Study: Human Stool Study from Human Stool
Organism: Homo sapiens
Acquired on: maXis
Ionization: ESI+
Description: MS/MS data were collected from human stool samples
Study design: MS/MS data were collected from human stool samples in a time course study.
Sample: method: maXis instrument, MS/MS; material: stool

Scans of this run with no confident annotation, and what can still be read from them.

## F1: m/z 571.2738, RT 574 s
[pic 112.076 intensité 0.51 C6H10NO+ | pic 121.099 intensité 0.11 C9H13+ | pic 135.044 intensité 0.22 C8H7O2+ | pic 140.106 intensité 0.15 C8H14NO+ | pic 155.068 intensité 0.14 C8H11O3+ | pic 166.084 intensité 0.23 C9H12NO2+ | pic 168.101 intensité 0.10 C9H14NO2+ | pic 192.100 intensité 0.45 C11H14NO2+ | pic 201.053 intensité 0.37 C12H9O3+ | pic 225.051 intensité 0.29 | pic 229.043 intensité 0.12 C8H9N2O6+ | pic 251.070 intensité 0.22 C16H11O3+ | pic 255.060 intensité 0.21 C10H11N2O6+ | pic 310.142 intensité 0.60 C19H20NO3+ | pic 311.146 intensité 0.10 | pic 319.094 intensité 0.17 | pic 336.155 intensité 0.27 | pic 338.134 intensité 0.48 C20H20NO4+ | pic 339.137 intensité 0.19 | pic 345.106 intensité 0.40 C17H17N2O6+ | pic 373.104 intensité 0.40 C23H17O5+ loss of C11H22N2O | pic 374.107 intensité 0.13 | pic 401.099 intensité 0.28 C24H17O6+ loss of C10H22N2 | pic 402.112 intensité 0.15 | pic 458.191 intensité 0.26 C28H28NO5+ loss of C6H11NO | pic 459.192 intensité 0.17 | pic 486.186 intensité 1.00 C29H28NO6+ loss of C5H11N | pic 487.193 intensité 0.42]
Annotation: Ion C34H39N2O6+, likely [M+H]+ of C34H38N2O6; structure open. Class: Benzodioxoles. A better scan would help confirm this. Estimated probability 0.83.
Chance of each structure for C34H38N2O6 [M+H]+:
  O=C(C1C=CC(c2ccc3c(c2)OCO3)C(C=Cc2ccc3c(c2)OCO3)C1C(=O)N1CCCCC1)N1CCCCC1 0.23
  O=C(C1C=CC(c2ccc3c(c2)OCO3)C(C(=O)N2CCCCC2)C1C=Cc1ccc2c(c1)OCO2)N1CCCCC1 0.10
  Pipercyclobutanamide A(rel), O=C(C=CC1C(C=Cc2ccc3c(c2)OCO3)C(C(=O)N2CCCCC2)C1c1ccc2c(c1)OCO2)N1CCCCC1 0.04
  O=C(C=CC1C(c2ccc3c(c2)OCO3)C=CC(C(=O)N2CCCCC2)C1c1ccc2c(c1)OCO2)N1CCCCC1 0.04
  something else 0.59

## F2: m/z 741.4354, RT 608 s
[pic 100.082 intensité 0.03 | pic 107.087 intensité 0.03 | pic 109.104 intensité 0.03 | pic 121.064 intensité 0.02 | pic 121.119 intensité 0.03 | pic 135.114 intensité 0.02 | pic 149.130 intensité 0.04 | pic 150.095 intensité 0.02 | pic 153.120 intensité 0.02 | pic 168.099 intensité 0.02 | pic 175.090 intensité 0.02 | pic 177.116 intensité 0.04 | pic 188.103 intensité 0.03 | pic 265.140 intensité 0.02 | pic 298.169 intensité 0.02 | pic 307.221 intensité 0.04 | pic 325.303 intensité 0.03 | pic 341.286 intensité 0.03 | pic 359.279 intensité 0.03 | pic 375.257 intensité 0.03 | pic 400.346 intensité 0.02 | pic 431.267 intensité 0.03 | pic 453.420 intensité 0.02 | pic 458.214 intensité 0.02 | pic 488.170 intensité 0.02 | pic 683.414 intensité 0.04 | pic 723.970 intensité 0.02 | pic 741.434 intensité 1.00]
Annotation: The ion is C37H66NaO13+. This ion alone may not settle the call.

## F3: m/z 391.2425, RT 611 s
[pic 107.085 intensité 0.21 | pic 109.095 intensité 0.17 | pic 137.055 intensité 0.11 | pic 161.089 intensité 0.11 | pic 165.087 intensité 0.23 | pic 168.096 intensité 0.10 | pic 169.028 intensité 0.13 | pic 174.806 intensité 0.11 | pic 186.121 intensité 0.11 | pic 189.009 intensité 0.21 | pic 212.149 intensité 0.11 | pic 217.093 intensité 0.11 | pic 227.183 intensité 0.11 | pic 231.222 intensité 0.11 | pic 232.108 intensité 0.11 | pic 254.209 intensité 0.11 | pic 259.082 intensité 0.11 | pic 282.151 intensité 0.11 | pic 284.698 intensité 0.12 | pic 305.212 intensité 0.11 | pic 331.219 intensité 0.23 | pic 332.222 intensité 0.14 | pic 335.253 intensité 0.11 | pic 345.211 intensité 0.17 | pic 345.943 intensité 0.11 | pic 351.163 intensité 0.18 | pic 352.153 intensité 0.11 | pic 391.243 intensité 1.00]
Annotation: Ion formula probably C21H36NaO5+. A better scan would help confirm this. Some main peaks are unassigned, so the spectrum may be mixed.

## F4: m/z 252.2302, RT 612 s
[pic 95.048 intensité 0.10 C6H7O+ loss of C10H23N | pic 95.084 intensité 0.10 C7H11+ loss of C9H19NO | pic 98.061 intensité 0.13 C5H8NO+ loss of C11H22 | pic 105.068 intensité 0.11 C8H9+ loss of C8H21NO | pic 107.085 intensité 0.07 C8H11+ loss of C8H19NO | pic 109.063 intensité 0.15 C7H9O+ loss of C9H21N | pic 109.100 intensité 0.14 C8H13+ loss of C8H17NO | pic 112.074 intensité 0.07 C6H10NO+ loss of C10H20 | pic 123.071 intensité 0.07 | pic 126.088 intensité 0.10 | pic 135.117 intensité 0.13 C10H15+ loss of C6H15NO | pic 137.095 intensité 0.07 C9H13O+ loss of C7H17N | pic 141.108 intensité 0.09 | pic 151.154 intensité 0.07 | pic 152.106 intensité 0.16 C9H14NO+ loss of C7H16 | pic 154.114 intensité 0.08 | pic 161.133 intensité 0.07 | pic 167.135 intensité 0.07 | pic 178.160 intensité 0.10 C12H20N+ loss of C4H10O | pic 179.137 intensité 0.10 | pic 183.048 intensité 0.09 | pic 183.156 intensité 0.09 | pic 184.208 intensité 0.07 | pic 188.002 intensité 0.07 | pic 196.169 intensité 0.62 C12H22NO+ loss of C4H8 | pic 197.180 intensité 0.13 | pic 235.113 intensité 0.07 | pic 252.228 intensité 1.00]
Annotation: Tentatively the lipid FA 12:2 amide of isobutylamine (C16H29NO, [M+H]+). A better scan would help confirm this. Estimated probability 0.54.

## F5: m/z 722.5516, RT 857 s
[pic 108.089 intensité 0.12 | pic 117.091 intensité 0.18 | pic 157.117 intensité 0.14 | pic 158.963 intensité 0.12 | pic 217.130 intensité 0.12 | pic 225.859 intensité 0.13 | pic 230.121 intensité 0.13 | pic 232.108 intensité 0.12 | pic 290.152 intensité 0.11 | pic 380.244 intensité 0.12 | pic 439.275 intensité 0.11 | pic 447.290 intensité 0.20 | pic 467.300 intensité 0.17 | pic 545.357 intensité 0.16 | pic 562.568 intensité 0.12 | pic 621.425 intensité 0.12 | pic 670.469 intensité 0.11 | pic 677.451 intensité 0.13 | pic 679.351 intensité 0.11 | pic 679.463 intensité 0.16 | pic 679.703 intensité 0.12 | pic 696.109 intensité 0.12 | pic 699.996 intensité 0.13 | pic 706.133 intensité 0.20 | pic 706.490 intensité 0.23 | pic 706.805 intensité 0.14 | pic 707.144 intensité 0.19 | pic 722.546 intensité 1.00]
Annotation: The ion is C40H77NNaO8+. This ion alone may not settle the call. Some main peaks are unassigned, so the spectrum may be mixed.
